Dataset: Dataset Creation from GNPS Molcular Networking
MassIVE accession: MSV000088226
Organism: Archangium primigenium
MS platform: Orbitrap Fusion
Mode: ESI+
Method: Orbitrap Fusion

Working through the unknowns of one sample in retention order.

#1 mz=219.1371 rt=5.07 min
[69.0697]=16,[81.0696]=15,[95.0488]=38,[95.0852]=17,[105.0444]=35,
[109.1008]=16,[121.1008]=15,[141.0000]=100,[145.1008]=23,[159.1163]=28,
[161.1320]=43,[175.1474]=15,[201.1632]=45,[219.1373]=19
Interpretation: C14H19O2+; most likely C14H18O2 as [M+H]+. No structure assigned.
Fragment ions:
m/z 69.0697 C5H9+ (loss of C9H10O2)
m/z 81.0696 C6H9+ (loss of C8H10O2)
m/z 95.0488 C6H7O+ (loss of C8H12O)
m/z 95.0852 C7H11+ (loss of C7H8O2)
m/z 109.1008 C8H13+ (loss of C6H6O2)
m/z 121.1008 C9H13+ (loss of C5H6O2)
m/z 145.1008 C11H13+ (loss of C3H6O2)
m/z 159.1163 C12H15+ (loss of C2H4O2)
m/z 161.1320 C12H17+ (loss of C2H2O2)
m/z 175.1474 C13H19+ (loss of CO2)
m/z 219.1373 C14H19O2+ precursor

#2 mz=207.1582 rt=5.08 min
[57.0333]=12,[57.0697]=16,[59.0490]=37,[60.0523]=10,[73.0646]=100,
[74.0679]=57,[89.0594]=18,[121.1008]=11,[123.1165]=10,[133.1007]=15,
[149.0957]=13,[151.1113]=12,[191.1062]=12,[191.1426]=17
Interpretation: C10H23O4+; most likely C10H22O4 as [M+H]+. No structure assigned.
Fragment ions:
m/z 57.0333 C3H5O+ (loss of C7H18O3)
m/z 57.0697 C4H9+ (loss of C6H14O4)
m/z 59.0490 C3H7O+ (loss of C7H16O3)
m/z 73.0646 C4H9O+ (loss of C6H14O3)
m/z 89.0594 C4H9O2+ (loss of C6H14O2)
m/z 121.1008 C9H13+ (loss of CH10O4)
m/z 123.1165 C9H15+ (loss of CH8O4)

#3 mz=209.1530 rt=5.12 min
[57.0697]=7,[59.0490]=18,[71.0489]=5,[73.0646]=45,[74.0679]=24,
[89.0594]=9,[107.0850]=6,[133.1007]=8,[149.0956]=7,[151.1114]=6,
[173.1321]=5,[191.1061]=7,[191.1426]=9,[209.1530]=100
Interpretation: C13H21O2+; most likely C13H20O2 as [M+H]+. No structure assigned.
Fragment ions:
m/z 57.0697 C4H9+ (loss of C9H12O2)
m/z 59.0490 C3H7O+ (loss of C10H14O)
m/z 71.0489 C4H7O+ (loss of C9H14O)
m/z 73.0646 C4H9O+ (loss of C9H12O)
m/z 107.0850 C8H11+ (loss of C5H10O2)
m/z 133.1007 C10H13+ (loss of C3H8O2)
m/z 149.0956 C10H13O+ (loss of C3H8O)
m/z 151.1114 C10H15O+ (loss of C3H6O)
m/z 173.1321 C13H17+ (loss of 2 H2O)
m/z 191.1426 C13H19O+ (loss of H2O)
m/z 209.1530 C13H21O2+ precursor

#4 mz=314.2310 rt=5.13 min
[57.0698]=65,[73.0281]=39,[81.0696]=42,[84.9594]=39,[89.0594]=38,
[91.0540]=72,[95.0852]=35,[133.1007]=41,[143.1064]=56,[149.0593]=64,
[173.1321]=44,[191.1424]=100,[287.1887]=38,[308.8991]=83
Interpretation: Ion formula C17H32NO4+; adduct and structure open.
Fragment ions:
m/z 57.0698 C4H9+
m/z 73.0281 C3H5O2+
m/z 81.0696 C6H9+
m/z 91.0540 C7H7+
m/z 95.0852 C7H11+
m/z 133.1007 C10H13+ (loss of C7H19NO4)
m/z 143.1064 C8H15O2+ (loss of C9H17NO2)
m/z 149.0593 C9H9O2+ (loss of C8H23NO2)

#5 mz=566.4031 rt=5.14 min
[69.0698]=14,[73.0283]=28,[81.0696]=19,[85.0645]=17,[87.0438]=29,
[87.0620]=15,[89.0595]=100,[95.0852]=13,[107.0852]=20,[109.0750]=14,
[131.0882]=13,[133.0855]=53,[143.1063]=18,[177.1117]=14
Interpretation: Ranked ion formulas (unconfirmed): C32H56NO7+, score 0.80. If C32H56NO7+: assigned ions: 143.1063 C8H15O2+, 107.0852 C8H11+, 95.0852 C7H11+, 87.0438 C4H7O2+, 85.0645 C5H9O+, 81.0696 C6H9+, 73.0283 C3H5O2+, 69.0698 C5H9+.

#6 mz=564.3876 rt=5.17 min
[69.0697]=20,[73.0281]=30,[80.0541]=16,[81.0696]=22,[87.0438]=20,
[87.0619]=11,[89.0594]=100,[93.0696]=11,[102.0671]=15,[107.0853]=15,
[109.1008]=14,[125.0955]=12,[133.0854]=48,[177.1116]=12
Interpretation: Ranked ion formulas (unconfirmed): C32H54NO7+, score 0.75. If C32H54NO7+: assigned ions: 125.0955 C8H13O+, 109.1008 C8H13+, 107.0853 C8H11+, 93.0696 C7H9+, 87.0438 C4H7O2+, 81.0696 C6H9+, 73.0281 C3H5O2+, 69.0697 C5H9+.

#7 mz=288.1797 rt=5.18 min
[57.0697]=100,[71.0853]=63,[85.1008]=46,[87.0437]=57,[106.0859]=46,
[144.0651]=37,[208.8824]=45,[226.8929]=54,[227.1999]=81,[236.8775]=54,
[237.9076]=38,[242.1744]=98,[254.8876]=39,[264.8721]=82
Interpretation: C14H26NO5+; most likely C14H25NO5 as [M+H]+. No structure assigned.
Fragment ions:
m/z 57.0697 C4H9+
m/z 71.0853 C5H11+
m/z 85.1008 C6H13+
m/z 87.0437 C4H7O2+
m/z 106.0859 C4H12NO2+ (loss of C10H14O3)
m/z 144.0651 C6H10NO3+ (loss of C8H16O2)
m/z 242.1744 C13H24NO3+ (loss of CH2O2)

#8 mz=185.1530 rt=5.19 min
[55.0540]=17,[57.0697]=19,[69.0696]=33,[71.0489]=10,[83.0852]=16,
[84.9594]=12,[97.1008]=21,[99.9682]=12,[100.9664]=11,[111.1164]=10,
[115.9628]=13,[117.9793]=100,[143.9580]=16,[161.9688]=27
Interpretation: C11H21O2+; most likely C11H20O2 as [M+H]+. No structure assigned. Much of the strong signal is not assigned to this ion.

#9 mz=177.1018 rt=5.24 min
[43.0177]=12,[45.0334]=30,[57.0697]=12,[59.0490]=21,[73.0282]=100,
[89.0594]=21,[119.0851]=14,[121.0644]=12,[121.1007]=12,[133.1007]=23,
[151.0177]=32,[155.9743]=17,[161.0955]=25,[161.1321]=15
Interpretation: Small ions: 133.1007 C10H13+, 121.1007 C9H13+, 121.0644 C8H9O+, 119.0851 C9H11+, 57.0697 C4H9+, 45.0334 C2H5O+, 43.0177 C2H3O+.

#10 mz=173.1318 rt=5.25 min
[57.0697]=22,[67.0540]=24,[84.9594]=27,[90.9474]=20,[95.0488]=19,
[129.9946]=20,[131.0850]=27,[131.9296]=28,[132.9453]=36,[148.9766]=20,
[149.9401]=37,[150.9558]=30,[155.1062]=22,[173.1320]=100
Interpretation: Best ion formula, uncertain: C13H17+. This ion alone may not settle the call. Much of the strong signal is not assigned to this ion.

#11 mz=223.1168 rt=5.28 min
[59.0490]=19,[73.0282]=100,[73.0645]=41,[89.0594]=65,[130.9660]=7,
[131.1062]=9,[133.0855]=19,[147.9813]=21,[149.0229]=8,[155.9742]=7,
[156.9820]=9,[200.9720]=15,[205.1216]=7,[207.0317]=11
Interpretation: [M+H]+ of C9H18O6; best candidate, uncertain: 2-[2-[2-(2-hydroxyethoxy)ethoxy]ethoxy]ethyl formate, O=COCCOCCOCCOCCO.
Fragment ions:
m/z 59.0490 C3H7O+ (loss of C6H12O5)
m/z 73.0282 C3H5O2+ (loss of C6H14O4)
m/z 73.0645 C4H9O+ (loss of C5H10O5)
m/z 89.0594 C4H9O2+ (loss of C5H10O4)
m/z 131.1062 C7H15O2+ (loss of C2H4O4)
m/z 133.0855 C6H13O3+ (loss of C3H6O3)
Possible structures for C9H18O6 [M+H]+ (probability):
2-[2-[2-(2-hydroxyethoxy)ethoxy]ethoxy]ethyl formate, O=COCCOCCOCCOCCO: 50%
something else: 50%

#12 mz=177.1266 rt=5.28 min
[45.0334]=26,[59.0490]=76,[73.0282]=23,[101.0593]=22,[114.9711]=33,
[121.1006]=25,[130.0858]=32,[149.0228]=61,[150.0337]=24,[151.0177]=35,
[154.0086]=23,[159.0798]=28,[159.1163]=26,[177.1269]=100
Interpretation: C12H17O+; most likely C12H16O as [M+H]+. No structure assigned.

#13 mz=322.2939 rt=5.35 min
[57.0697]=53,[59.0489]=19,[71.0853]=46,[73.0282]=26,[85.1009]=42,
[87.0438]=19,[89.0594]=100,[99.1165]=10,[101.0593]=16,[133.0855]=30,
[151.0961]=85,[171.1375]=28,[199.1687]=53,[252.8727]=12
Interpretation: [M+NH4]+ of C17H36O4; a weak lead is 2-[2-(2-undecoxyethoxy)ethoxy]ethanol, CCCCCCCCCCCOCCOCCOCCO or something close to it.
Fragment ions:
m/z 57.0697 C4H9+
m/z 59.0489 C3H7O+
m/z 71.0853 C5H11+
m/z 73.0282 C3H5O2+
m/z 85.1009 C6H13+
m/z 87.0438 C4H7O2+
m/z 99.1165 C7H15+
m/z 101.0593 C5H9O2+
m/z 151.0961 C6H15O4+ (loss of C11H25N)
m/z 171.1375 C10H19O2+ (loss of C7H21NO2)

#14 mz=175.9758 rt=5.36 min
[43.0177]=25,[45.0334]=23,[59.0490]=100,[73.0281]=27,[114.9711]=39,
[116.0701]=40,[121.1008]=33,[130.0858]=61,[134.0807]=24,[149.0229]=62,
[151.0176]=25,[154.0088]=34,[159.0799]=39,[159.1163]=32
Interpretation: Small ions: 43.0177 C2H3O+.

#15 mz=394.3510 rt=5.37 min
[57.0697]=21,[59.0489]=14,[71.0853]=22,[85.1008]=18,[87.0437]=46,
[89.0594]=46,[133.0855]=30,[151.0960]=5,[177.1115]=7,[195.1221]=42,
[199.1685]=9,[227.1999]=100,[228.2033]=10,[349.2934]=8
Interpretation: Best ion formula, uncertain: C21H48NO5+.
Fragment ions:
m/z 57.0697 C4H9+
m/z 59.0489 C3H7O+
m/z 71.0853 C5H11+
m/z 85.1008 C6H13+
m/z 87.0437 C4H7O2+
m/z 151.0960 C6H15O4+
m/z 195.1221 C8H19O5+ (loss of C13H29N)
m/z 199.1685 C12H23O2+ (loss of C9H25NO3)
m/z 349.2934 C19H41O5+ (loss of C2H7N)

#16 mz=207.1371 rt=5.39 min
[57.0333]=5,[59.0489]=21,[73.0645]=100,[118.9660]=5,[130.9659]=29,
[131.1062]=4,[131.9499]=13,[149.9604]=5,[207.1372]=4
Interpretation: Best ion formula, uncertain: C13H19O2+.
Fragment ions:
m/z 57.0333 C3H5O+ (loss of C10H14O)
m/z 59.0489 C3H7O+ (loss of C10H12O)
m/z 73.0645 C4H9O+ (loss of C9H10O)
m/z 131.1062 C7H15O2+ (loss of C6H4)
m/z 207.1372 C13H19O2+ precursor

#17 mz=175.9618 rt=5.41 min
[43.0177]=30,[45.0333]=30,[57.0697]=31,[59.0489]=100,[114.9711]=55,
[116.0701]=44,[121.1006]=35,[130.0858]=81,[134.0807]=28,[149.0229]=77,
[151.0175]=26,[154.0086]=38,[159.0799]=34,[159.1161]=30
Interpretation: Unassigned.

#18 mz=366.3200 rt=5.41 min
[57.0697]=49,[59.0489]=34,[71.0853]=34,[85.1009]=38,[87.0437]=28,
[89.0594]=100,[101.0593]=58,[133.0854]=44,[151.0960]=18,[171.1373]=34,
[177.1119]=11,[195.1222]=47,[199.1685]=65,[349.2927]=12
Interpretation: [M+NH4]+ of C19H40O5; a weak lead is 2-[2-[2-(2-undecoxyethoxy)ethoxy]ethoxy]ethanol, CCCCCCCCCCCOCCOCCOCCOCCO or something close to it.
Fragment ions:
m/z 57.0697 C4H9+
m/z 59.0489 C3H7O+
m/z 71.0853 C5H11+
m/z 85.1009 C6H13+
m/z 87.0437 C4H7O2+
m/z 101.0593 C5H9O2+
m/z 151.0960 C6H15O4+
m/z 171.1373 C10H19O2+ (loss of C9H25NO3)
m/z 195.1222 C8H19O5+ (loss of C11H25N)
m/z 199.1685 C12H23O2+ (loss of C7H21NO3)
m/z 349.2927 C19H41O5+ (loss of NH3)
Possible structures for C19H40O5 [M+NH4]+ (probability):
2-[2-[2-(2-undecoxyethoxy)ethoxy]ethoxy]ethanol, CCCCCCCCCCCOCCOCCOCCOCCO: 14%
something else: 86%

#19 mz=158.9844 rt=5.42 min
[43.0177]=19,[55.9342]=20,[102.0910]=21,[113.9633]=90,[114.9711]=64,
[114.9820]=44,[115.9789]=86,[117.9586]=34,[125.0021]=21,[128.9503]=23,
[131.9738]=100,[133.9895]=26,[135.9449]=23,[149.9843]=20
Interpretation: Reads as inorganic or metal-containing ion.

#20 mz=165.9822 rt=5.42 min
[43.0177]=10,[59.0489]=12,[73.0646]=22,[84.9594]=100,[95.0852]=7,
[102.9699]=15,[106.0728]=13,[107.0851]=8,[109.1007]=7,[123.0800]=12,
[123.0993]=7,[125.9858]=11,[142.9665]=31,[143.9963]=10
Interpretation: Small ions: 43.0177 C2H3O+.

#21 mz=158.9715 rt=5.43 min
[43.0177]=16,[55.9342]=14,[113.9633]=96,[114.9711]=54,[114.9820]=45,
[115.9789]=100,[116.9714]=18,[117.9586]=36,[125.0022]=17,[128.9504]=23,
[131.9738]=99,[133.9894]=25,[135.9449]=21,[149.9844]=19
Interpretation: Reads as inorganic or metal-containing ion.

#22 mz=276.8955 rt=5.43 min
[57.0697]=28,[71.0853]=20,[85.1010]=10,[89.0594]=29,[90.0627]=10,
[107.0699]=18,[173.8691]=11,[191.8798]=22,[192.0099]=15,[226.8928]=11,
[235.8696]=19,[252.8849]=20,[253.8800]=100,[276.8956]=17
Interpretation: Small ions: 71.0853 C5H11+, 57.0697 C4H9+.

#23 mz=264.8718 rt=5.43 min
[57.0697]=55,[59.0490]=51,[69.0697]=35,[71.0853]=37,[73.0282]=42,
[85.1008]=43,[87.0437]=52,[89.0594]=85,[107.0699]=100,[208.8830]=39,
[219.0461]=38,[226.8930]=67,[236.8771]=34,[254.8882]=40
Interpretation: Precursor loses CO to 236.8771. Small ions: 59.0490 C3H7O+, 57.0697 C4H9+.

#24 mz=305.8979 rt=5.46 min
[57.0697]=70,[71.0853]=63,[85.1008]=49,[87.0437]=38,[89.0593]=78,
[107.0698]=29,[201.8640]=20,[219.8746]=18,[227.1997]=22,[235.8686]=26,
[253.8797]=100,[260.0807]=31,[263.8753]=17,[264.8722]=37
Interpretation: Small ions: 89.0593 C4H9O2+, 87.0437 C4H7O2+, 85.1008 C6H13+, 71.0853 C5H11+, 57.0697 C4H9+.

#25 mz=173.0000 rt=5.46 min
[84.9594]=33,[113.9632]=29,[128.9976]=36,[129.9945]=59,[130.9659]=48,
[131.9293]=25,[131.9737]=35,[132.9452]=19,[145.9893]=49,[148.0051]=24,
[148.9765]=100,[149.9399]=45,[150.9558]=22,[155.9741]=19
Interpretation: Reads as iron adduct ion (FeC4H9N2O2+).

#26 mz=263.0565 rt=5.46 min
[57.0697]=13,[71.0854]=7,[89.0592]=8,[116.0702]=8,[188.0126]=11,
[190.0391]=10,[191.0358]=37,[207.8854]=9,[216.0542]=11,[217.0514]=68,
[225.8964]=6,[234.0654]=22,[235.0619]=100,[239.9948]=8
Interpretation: Reads as metal adduct ion.

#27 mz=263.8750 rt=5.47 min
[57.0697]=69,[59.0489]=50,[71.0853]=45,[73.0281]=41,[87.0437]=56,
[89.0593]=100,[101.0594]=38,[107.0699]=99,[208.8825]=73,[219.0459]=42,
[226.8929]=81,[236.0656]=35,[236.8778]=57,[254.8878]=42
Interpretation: Small ions: 59.0489 C3H7O+, 57.0697 C4H9+.

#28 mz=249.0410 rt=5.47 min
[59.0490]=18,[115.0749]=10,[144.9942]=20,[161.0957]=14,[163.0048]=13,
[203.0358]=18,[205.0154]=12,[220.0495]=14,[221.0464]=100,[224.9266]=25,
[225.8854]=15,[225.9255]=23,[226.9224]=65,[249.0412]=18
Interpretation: Precursor loses CO to 221.0464, CH2O2 to 203.0358. Small ions: 115.0749 C6H11O2+, 59.0490 C3H7O+.

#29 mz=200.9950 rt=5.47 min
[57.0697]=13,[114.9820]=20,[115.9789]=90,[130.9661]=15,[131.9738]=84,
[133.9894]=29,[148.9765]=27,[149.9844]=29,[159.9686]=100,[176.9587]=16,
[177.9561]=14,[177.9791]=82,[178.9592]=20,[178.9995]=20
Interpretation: Reads as inorganic or metal-containing ion.
